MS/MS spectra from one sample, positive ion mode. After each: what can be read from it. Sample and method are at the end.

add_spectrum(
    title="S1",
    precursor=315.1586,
    peakList={105.0331: (7, "C7H5O+"), 149.0598: (100, "C9H9O2+"), 150.0640: 13, 211.0742: (11, "C14H11O2+"), 223.0764: 4, 237.0867: 5, 238.0982: 4, 279.1404: 14, 280.1381: 3, 297.1525: 9}
)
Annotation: Ion C19H23O4+, likely [M+H]+ of C19H22O4; structure open. This scan alone may not settle the call. Estimated probability 0.82. It comes off at 189 s.
Possible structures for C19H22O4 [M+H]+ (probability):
  Oc1ccc2cc1-c1cc(ccc1O)CCC(O)CC(O)CC2 (0.25)
  not listed (0.75)

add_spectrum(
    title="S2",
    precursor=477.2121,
    peakList={85.0270: 4, 99.0798: 4, 183.0856: 3, 195.0844: 4, 199.0778: 10, 211.0757: (12, "C14H11O2+"), 213.0884: 3, 219.0803: (4, "C16H11O+"), 223.0756: (15, "C15H11O2+"), 225.0871: 4, 233.0865: 4, 237.0901: (21, "C16H13O2+"), 251.1089: 9, 261.1227: 9, 279.1392: 65, 280.1421: 18, 297.1489: (100, "C19H21O3+"), 298.1518: 26, 315.1547: 13, 363.1287: 3, 423.1787: 3}
)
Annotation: Ion formula probably C25H33O9+. This scan alone may not settle the call. Estimated probability 0.80. It comes off at 189 s.

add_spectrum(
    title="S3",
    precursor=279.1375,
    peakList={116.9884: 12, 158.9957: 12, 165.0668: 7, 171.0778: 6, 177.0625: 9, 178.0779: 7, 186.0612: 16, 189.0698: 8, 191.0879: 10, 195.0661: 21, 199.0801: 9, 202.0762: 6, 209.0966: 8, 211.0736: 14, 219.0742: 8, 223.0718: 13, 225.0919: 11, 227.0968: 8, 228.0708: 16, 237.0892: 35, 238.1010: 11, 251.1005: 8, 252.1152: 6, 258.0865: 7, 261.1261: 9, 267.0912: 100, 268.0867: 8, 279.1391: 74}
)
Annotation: Composition C19H19O2+; not identified further. This scan alone may not settle the call. Some main peaks are unassigned, so the spectrum may be mixed. It comes off at 189 s.

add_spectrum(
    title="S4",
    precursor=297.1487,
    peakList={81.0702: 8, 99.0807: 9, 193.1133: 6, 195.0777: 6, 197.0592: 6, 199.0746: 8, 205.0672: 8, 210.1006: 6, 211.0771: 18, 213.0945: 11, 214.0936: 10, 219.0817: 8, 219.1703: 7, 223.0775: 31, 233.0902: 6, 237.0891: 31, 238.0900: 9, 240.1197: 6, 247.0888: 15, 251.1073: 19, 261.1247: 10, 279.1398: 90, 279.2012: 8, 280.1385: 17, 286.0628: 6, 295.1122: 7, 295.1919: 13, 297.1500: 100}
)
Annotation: Ion formula probably C19H21O3+. It comes off at 189 s.

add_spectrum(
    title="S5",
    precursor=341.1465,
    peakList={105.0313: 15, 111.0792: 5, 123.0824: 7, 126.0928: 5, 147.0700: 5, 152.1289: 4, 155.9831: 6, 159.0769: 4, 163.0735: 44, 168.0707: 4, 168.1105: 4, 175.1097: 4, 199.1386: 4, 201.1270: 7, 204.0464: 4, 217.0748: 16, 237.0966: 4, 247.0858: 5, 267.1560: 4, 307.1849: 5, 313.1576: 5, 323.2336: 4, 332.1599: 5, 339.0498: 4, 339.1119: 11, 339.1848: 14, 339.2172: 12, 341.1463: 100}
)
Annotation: Ion formula probably C17H22N2NaO4+. Another ion of the same compound would help confirm this. It comes off at 191 s.

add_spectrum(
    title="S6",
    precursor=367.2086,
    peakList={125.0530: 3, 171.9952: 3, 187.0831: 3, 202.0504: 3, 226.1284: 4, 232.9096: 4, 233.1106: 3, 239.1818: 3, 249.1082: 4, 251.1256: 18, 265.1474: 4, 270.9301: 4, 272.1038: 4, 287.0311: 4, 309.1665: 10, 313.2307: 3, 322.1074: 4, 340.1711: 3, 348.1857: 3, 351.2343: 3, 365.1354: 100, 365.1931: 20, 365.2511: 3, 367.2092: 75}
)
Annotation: Ion formula probably C18H32NaO6+. This scan alone may not settle the call. It comes off at 193 s.

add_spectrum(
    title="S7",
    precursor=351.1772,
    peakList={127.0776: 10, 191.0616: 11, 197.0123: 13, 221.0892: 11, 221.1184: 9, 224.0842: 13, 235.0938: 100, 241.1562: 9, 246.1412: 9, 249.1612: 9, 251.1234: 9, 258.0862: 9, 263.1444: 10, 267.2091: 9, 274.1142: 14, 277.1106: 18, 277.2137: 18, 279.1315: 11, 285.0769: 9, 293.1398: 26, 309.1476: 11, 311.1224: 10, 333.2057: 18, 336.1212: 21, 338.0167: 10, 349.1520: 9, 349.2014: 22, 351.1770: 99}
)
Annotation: Ion formula probably C17H28NaO6+. It comes off at 196 s.

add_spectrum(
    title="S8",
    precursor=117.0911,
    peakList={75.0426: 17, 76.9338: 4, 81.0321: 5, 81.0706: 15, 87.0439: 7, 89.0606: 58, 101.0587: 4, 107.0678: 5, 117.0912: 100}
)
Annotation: Composition C6H13O2+; not identified further. This scan alone may not settle the call. It comes off at 197 s.

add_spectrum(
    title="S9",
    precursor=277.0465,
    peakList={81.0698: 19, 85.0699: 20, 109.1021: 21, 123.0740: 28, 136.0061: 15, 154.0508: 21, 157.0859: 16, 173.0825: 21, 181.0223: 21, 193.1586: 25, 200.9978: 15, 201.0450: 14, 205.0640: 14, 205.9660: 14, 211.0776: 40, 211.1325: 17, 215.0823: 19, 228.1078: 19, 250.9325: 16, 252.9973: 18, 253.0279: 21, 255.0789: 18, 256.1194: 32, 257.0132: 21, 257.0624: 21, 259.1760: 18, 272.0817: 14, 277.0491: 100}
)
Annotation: Ion formula probably C15H10NaO4+. Another ion of the same compound would help confirm this. It comes off at 197 s.

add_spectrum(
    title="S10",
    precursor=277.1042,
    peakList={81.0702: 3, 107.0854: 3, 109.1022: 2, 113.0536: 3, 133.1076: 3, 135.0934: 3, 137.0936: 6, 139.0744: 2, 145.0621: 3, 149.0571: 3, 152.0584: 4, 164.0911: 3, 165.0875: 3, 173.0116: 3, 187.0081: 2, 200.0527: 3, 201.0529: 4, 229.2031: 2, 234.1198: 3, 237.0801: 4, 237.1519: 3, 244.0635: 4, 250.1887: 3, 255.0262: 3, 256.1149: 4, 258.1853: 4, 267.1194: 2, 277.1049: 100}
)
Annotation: Composition C13H18NaO5+; not identified further. Another ion of the same compound would help confirm this. It comes off at 197 s.

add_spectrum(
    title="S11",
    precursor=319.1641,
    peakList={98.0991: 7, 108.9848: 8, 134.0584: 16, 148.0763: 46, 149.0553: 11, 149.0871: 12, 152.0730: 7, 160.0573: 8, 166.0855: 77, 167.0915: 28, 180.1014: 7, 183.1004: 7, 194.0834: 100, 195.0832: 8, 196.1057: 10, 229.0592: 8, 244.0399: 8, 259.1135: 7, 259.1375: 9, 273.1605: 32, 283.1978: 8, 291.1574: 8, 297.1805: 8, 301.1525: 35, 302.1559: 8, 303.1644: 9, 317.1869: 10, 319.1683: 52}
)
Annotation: Precursor loses H2O to 301.1525. Formula candidates: C17H23N2O4+ (32% of fragment height). If right, neutral C17H22N2O4, [M+H]+. Under C17H23N2O4+: main product ions: 273.1605 C16H21N2O2+, 183.1004 C10H15O3+, 180.1014 C10H14NO2+, 166.0855 C9H12NO2+, 149.0553 C4H9N2O4+, 148.0763 C9H10NO+. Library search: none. It comes off at 198 s.

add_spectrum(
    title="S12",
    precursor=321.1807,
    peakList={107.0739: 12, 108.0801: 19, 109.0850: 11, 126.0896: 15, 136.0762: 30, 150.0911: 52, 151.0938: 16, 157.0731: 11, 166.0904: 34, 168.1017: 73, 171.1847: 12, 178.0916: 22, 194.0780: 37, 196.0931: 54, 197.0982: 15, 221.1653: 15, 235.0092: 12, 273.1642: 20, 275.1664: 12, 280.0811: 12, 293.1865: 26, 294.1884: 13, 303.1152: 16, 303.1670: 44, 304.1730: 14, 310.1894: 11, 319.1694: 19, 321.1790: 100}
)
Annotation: Ion C17H25N2O4+, likely [M+H]+ of C17H24N2O4; structure open. It comes off at 199 s.

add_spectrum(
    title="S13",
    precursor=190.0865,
    peakList={83.0494: (5, "C5H7O+"), 128.0515: 4, 130.0648: (100, "C9H8N+ (loss of C2H4O2)"), 131.0679: 9, 132.1386: 5, 144.0860: 5, 153.0547: 4, 157.0547: 5, 163.0258: 5, 166.0582: 5, 167.9697: 5, 168.0779: 5, 170.0835: 9, 172.0766: 43, 187.0703: 5, 188.0880: 5, 190.0874: (58, "C11H12NO2+ precursor")}
)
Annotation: Ion C11H12NO2+, likely [M+H]+ of C11H11NO2; structure open. Estimated probability 0.88. It comes off at 202 s.
Possible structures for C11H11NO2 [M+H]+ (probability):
  Indole-3-propionic acid, O=C(O)CCc1c[nH]c2ccccc12 (0.19)
  not listed (0.81)

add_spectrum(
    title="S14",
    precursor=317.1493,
    peakList={105.0338: (12, "C7H5O+"), 149.0596: (100, "C9H9O2+"), 150.0638: 15, 151.0398: 3, 170.0902: 3, 229.1293: 8, 236.1141: 3, 257.1271: 4, 261.1663: 3, 271.1444: (6, "C16H19N2O2+ (loss of CH2O2)"), 289.1541: (12, "C16H21N2O3+ (loss of CO)"), 299.1340: 6, 300.1385: 3, 317.1481: (8, "C17H21N2O4+ precursor")}
)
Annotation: Ion C17H21N2O4+, likely [M+H]+ of C17H20N2O4; structure open. Estimated probability 0.78. It comes off at 202 s.

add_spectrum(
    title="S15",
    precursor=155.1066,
    peakList={83.0856: (6, "C6H11+ (loss of C3H4O2)"), 85.0273: (23, "C4H5O2+ (loss of C5H10)"), 91.0538: (13, "C7H7+ (loss of C2H8O2)"), 93.0709: 20, 94.1174: 7, 95.0510: 15, 95.0860: (55, "C7H11+ (loss of C2H4O2)"), 97.0999: 6, 98.0600: 4, 99.0274: 5, 99.0456: 20, 99.0803: (9, "C6H11O+ (loss of C3H4O)"), 101.0636: 6, 109.1003: (31, "C8H13+ (loss of CH2O2)"), 111.0844: 5, 113.0611: 7, 113.0954: (4, "C7H13O+ (loss of C2H2O)"), 113.9581: 5, 115.9637: 4, 119.0846: (25, "C9H11+ (loss of 2 H2O)"), 127.1102: 10, 131.0534: 4, 132.0585: 5, 137.0922: 18, 138.0998: 5, 141.0328: 6, 145.0571: 5, 155.1062: (100, "C9H15O2+ precursor")}
)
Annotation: Ion C9H15O2+, likely [M+H]+ of C9H14O2; structure open. Class: Lactones. This scan alone may not settle the call. Estimated probability 0.92. It comes off at 204 s.
Possible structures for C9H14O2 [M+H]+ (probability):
  Octahydrocoumarin, trans-(-)-, O=C1CCC2CCCCC2O1 (0.30)
  5-pent-1-enyloxolan-2-one, CCCC=CC1CCC(=O)O1 (0.16)
  5-(3-methylbut-1-enyl)oxolan-2-one, CC(C)C=CC1CCC(=O)O1 (0.04)
  5-(2,2-dimethylcyclopropyl)oxolan-2-one, CC1(C)CC1C1CCC(=O)O1 (0.03)
  not listed (0.47)

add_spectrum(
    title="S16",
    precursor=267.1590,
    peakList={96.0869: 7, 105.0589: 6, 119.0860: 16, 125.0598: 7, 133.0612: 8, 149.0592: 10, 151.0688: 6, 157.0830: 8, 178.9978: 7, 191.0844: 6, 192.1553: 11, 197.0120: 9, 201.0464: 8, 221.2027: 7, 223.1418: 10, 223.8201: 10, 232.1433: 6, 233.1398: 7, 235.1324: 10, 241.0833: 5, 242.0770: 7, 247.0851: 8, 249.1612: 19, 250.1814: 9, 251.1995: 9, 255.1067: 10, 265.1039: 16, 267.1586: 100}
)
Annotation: Ion formula probably C15H23O4+. It comes off at 204 s.

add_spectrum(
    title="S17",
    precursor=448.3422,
    peakList={128.0726: 5, 159.1184: 5, 161.1326: (5, "C12H17+"), 255.2077: 3, 428.3144: 7, 429.3278: 3, 430.3327: (100, "C27H44NO3+ (loss of H2O)"), 430.4659: 3, 431.3348: 19, 432.3363: 6, 440.9439: 3, 448.3429: (40, "C27H46NO4+ precursor")}
)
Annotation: Composition C27H46NO4+; not identified further. This scan alone may not settle the call. Estimated probability 0.96. It comes off at 206 s.

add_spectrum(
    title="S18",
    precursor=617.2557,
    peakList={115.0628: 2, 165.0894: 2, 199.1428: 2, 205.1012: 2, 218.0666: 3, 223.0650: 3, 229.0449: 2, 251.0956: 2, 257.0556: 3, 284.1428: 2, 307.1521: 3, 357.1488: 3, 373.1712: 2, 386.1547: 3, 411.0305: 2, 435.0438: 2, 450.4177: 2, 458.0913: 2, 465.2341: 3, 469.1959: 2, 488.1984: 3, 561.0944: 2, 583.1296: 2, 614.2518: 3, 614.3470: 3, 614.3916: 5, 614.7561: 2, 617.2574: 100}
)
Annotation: Ion formula probably C30H42NaO12+. This scan alone may not settle the call. It comes off at 206 s.

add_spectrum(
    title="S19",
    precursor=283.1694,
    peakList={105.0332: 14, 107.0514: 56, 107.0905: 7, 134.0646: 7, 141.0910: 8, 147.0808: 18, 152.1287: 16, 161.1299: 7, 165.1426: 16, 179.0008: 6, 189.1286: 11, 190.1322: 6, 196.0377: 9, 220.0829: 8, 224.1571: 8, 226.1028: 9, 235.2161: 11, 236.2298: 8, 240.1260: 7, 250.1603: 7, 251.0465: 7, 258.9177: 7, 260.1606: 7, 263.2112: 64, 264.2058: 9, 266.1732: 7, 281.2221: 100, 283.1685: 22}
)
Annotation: Ion formula probably C19H23O2+. This scan alone may not settle the call. Some main peaks are unassigned, so the spectrum may be mixed. It comes off at 207 s.

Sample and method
Organism or sample type: Homo sapiens
Mass spectrometer: maXis
Preparation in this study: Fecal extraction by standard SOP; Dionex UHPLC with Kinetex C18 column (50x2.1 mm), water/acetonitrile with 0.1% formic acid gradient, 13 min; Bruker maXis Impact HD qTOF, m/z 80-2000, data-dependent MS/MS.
Material: feces
Study: Danone fermentation study
Accession: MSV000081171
